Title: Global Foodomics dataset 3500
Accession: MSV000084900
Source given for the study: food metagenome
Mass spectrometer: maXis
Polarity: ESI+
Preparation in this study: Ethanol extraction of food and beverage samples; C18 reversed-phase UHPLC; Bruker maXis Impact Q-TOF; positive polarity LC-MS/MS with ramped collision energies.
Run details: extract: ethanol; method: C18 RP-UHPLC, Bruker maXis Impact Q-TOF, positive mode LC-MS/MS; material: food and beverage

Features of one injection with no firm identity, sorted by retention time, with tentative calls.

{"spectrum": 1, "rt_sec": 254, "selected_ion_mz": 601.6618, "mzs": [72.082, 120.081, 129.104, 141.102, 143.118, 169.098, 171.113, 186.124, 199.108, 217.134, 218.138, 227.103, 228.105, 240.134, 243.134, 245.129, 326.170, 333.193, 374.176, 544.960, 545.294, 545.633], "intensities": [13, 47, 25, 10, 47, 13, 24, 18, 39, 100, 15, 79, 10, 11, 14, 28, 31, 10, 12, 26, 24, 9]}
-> Low-mass fragments fit 169.098 C8H13N2O2+, 143.118 C7H15N2O+, 120.081 C8H10N+. Possible markers: 120.081 (phenylalanine immonium). No confident formula. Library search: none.

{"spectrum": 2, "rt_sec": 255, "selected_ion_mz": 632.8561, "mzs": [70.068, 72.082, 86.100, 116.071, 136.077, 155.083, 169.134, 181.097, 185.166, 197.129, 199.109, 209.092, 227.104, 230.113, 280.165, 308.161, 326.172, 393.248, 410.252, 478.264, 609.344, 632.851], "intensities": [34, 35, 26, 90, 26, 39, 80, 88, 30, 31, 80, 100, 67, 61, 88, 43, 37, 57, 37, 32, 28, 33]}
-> Low-mass fragments fit 169.134 C9H17N2O+, 116.071 C5H10NO2+. No confident formula. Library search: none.

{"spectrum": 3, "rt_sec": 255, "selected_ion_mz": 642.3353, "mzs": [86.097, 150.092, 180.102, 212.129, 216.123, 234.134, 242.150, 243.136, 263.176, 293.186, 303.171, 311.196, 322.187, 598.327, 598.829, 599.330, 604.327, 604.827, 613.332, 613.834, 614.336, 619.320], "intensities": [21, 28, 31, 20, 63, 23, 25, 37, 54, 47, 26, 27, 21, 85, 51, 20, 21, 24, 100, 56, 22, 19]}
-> Low-mass fragments fit 150.092 C9H12NO+, 86.097 C5H12N+. Possible markers: 86.097 (leucine or isoleucine immonium). No confident formula. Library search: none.
